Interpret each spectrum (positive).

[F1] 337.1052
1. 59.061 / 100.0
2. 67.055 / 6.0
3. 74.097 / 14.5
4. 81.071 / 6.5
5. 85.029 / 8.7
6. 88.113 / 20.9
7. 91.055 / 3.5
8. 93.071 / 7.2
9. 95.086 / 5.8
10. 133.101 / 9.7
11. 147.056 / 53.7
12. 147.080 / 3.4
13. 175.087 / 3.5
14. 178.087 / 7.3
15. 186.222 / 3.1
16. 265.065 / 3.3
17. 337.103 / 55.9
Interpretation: Low-mass fragments fit 133.101 C10H13+, 95.086 C7H11+, 93.071 C7H9+, 88.113 C5H14N+, 85.029 C4H5O2+, 81.071 C6H9+, 74.097 C4H12N+, 67.055 C5H7+, 59.061 C2H7N2+. Tentative formulas, best first: C12H21N2O7S+ (94% of fragment height). Retention 0.8 min.

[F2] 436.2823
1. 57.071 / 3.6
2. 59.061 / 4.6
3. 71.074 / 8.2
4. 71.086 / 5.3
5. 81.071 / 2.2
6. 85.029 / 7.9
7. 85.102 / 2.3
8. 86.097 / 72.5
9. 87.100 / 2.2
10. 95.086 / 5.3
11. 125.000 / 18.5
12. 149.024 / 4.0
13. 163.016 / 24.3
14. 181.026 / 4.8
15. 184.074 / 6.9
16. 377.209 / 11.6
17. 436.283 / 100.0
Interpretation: Tentatively the lipid LPC 13:0 (C21H44NO7P, [M+H-H2O]+). This ion alone may not settle the call. (p = 0.53). Retention 0.9 min.
Peaks:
- 57.071 = C4H9+
- 71.086 = C5H11+
- 85.029 = C4H5O2+
- 86.097 = C5H12N+
- 95.086 = C7H11+
- 125.000 = C2H6O4P+
- 149.024 = C8H5O3+
- 163.016 = C5H8O4P+
- 181.026 = C5H10O5P+
- 377.209 = C18H34O6P+
- 436.283 = C21H43NO6P+ precursor

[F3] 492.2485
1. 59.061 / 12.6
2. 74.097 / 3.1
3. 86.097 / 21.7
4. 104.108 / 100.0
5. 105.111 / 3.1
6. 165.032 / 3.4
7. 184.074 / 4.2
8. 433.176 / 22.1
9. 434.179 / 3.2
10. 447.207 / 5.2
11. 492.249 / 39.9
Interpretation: Likely the lipid LPC 13:0 (C21H44NO7P, [M+K]+). (p = 0.75). Retention 0.9 min.
Peaks:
- 86.097 = C5H12N+
- 104.108 = C5H14NO+
- 433.176 = C18H35KO7P+
- 492.249 = C21H44KNO7P+ precursor

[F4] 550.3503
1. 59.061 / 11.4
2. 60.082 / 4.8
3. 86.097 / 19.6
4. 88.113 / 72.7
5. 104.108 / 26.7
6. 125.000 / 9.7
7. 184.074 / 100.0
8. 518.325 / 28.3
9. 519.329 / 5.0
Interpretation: Likely the lipid PC 19:1 (C27H52NO8P, [M+H]+). (p = 0.70). Retention 0.9 min.
Peaks:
- 60.082 = C3H10N+
- 86.097 = C5H12N+
- 88.113 = C5H14N+
- 104.108 = C5H14NO+
- 125.000 = C2H6O4P+
- 518.325 = C26H49NO7P+

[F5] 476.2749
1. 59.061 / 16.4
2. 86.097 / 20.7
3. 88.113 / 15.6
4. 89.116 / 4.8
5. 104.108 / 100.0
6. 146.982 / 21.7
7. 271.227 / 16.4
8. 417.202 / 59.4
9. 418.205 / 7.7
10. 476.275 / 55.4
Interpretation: Tentatively the lipid LPC 13:0 (C21H44NO7P, [M+Na]+). (p = 0.67). Retention 0.9 min.
Peaks:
- 86.097 = C5H12N+
- 88.113 = C5H14N+
- 104.108 = C5H14NO+
- 146.982 = C2H5NaO4P+
- 271.227 = C16H31O3+
- 417.202 = C18H35NaO7P+
- 476.275 = C21H44NNaO7P+ precursor

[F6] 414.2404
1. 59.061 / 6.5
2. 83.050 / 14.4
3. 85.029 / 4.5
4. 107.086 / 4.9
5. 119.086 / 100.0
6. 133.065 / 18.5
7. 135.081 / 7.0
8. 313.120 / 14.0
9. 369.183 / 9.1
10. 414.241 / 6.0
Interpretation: Low-mass fragments fit 119.086 C9H11+, 83.050 C5H7O+, 59.061 C2H7N2+. Tentative formulas, best first: C21H37NO5P+ (92% of fragment height). Retention 1.0 min.

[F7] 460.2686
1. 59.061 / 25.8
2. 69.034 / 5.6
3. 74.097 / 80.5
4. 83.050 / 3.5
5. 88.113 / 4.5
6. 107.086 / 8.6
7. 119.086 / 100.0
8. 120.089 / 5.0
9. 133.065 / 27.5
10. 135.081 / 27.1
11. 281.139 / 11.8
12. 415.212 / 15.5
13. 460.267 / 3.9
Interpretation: Losses from the precursor: C2H7N to 415.212. Low-mass fragments fit 119.086 C9H11+, 107.086 C8H11+, 74.097 C4H12N+, 69.034 C4H5O+, 59.061 C2H7N2+. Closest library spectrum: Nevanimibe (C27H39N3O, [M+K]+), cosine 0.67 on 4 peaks; too weak to name it. Retention 1.0 min.

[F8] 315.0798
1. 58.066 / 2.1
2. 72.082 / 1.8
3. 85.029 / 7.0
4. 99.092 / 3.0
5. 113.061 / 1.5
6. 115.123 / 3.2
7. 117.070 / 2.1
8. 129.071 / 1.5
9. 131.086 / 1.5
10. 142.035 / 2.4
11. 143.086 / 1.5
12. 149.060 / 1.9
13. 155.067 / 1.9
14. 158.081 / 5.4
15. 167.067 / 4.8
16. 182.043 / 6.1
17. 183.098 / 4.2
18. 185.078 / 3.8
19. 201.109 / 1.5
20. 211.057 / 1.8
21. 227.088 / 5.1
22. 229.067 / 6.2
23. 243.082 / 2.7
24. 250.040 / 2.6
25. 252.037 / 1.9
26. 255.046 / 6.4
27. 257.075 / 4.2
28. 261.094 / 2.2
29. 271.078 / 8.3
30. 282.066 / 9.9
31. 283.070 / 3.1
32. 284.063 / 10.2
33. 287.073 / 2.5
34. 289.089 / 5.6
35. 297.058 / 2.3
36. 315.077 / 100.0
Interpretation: Low-mass fragments fit 143.086 C11H11+, 131.086 C10H11+, 129.071 C10H9+, 117.070 C9H9+, 99.092 C5H11N2+, 85.029 C4H5O2+, 72.082 C4H10N+, 58.066 C3H8N+. Retention 1.0 min.

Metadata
Species: Homo sapiens
Extract: chloroform/methanol (2:1)
Material: plasma
Study: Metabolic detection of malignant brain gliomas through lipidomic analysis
